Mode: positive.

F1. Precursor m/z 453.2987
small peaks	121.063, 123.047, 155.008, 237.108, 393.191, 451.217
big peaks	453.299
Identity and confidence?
Ion formula C27H42NaO4+; adduct and structure open. This ion alone may not settle the call. Retention time: 6.7 min.

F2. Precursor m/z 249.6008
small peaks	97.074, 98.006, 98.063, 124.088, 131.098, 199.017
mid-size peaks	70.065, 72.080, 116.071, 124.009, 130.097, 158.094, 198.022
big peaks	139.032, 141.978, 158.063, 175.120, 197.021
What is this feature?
Formula: undetermined. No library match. Retention time: 3.9 min.

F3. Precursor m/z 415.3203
mid-size peaks	91.055 [C7H7+], 93.068, 107.084, 109.101 [C8H13+], 119.085 [C9H11+], 121.103, 123.117 [C9H15+], 133.100 [C10H13+], 135.119, 139.111 [C9H15O+], 147.116 [C11H15+], 149.133 [C11H17+], 157.103, 159.117 [C12H15+], 161.133 [C12H17+], 171.118, 173.133 [C13H17+], 199.150, 215.180, 227.178, 241.197, 255.211 [C19H27+], 289.214, 303.233, 398.311, 399.325
big peaks	145.100 [C11H13+], 397.311 [C27H41O2+]
What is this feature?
Likely trihydroxycholestanoic acid, CC(CCCC(C)C1CCC2C3C(O)CC4CC(O)CCC4(C)C3CC(O)C12C)C(=O)O or a close isomer (C27H46O5, [M+H-2H2O]+). Retention time: 6.6 min.
Possible structures for C27H46O5 [M+H-2H2O]+ (probability): trihydroxycholestanoic acid, CC(CCCC(C)C1CCC2C3C(O)CC4CC(O)CCC4(C)C3CC(O)C12C)C(=O)O: 20% | CC(CCCC(C)C1CC(O)C2C3C(O)CC4CC(O)CCC4(C)C3CCC12C)C(=O)O: 6% | CCC1C(O)C2C(CC(O)C3(C)C(C(C)CC(C)C(=O)O)CCC23)C2(C)CCC(O)CC12: 4% | none of these: 70%

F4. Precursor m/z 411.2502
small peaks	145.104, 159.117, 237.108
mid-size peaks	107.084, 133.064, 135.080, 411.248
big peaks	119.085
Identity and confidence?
Small ions: 119.085 C9H11+. Formula candidates: C24H36NaO4+ (score 0.09, explains 61%). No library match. Retention time: 5.7 min.

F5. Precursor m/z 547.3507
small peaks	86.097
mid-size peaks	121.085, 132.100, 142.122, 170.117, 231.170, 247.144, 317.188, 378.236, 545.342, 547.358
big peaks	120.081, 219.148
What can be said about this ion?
Small ions: 120.081 C8H10N+. Possible markers: 120.081 (phenylalanine immonium). Formula candidates: C27H52N2O7P+ (score 0.30, explains 80%). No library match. Retention time: 5.4 min.

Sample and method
Source: Ceratotherium simum simum
Acquired on: maXis
Preparation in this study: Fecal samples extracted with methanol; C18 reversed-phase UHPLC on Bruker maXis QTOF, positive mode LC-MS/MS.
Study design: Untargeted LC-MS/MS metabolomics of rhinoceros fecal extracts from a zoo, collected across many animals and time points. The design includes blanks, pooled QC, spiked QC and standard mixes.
Sample metadata: material: feces; extract: methanol; method: C18 UHPLC, Bruker maXis QTOF, positive mode
Dataset: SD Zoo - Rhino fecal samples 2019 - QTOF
